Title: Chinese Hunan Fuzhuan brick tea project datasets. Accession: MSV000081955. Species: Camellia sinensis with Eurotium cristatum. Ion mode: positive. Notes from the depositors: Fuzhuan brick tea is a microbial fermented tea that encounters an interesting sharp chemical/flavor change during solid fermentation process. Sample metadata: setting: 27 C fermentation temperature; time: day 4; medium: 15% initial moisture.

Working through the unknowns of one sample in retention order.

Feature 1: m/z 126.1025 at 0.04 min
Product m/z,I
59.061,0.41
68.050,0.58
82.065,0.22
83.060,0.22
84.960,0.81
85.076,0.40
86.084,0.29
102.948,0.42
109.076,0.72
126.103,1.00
Ion formula C6H12N3+; adduct and structure open. Likely class: Organonitrogen compounds. Estimated probability 1.00.
Peak assignments: 126.103 C6H12N3+ (precursor) | 109.076 C6H9N2+ (loss of NH3) | 85.076 C4H9N2+ (loss of C2H3N) | 83.060 C4H7N2+ (loss of C2H5N) | 82.065 C5H8N+ (loss of CH4N2) | 68.050 C4H6N+ (loss of C2H6N2) | 59.061 C2H7N2+ (loss of C4H5N)

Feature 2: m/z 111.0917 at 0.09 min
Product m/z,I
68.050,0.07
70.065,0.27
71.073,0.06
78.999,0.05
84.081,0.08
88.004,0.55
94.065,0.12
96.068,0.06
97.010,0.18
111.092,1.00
Ion formula C6H11N2+; adduct and structure open.

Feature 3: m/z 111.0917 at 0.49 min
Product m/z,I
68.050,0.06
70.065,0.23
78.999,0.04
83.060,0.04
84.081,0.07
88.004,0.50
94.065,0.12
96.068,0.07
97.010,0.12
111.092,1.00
Ion formula C6H11N2+; adduct and structure open.

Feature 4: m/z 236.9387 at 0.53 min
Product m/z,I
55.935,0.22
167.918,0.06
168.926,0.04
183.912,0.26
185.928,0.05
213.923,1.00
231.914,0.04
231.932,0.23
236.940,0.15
Reads as inorganic or metal-containing ion. Estimated probability 0.80.

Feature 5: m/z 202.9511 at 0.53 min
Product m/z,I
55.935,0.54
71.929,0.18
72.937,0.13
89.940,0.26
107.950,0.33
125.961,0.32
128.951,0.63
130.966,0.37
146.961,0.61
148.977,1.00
Reads as inorganic or metal-containing ion. Estimated probability 0.80.

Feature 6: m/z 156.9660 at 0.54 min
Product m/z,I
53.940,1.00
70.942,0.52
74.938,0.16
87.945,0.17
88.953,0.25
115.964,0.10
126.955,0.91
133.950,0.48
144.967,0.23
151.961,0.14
Reads as inorganic or metal-containing ion. Estimated probability 0.80.

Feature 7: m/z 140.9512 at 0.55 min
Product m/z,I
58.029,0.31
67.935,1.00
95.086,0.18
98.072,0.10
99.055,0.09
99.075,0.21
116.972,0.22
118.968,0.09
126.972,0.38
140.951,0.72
Reads as chromium adduct ion (CrC2H3NO3+). Estimated probability 0.77.

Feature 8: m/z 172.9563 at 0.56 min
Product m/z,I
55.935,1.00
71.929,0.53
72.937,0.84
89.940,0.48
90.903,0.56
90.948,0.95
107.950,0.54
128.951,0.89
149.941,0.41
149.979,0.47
Reads as inorganic or metal-containing ion. Estimated probability 0.65.
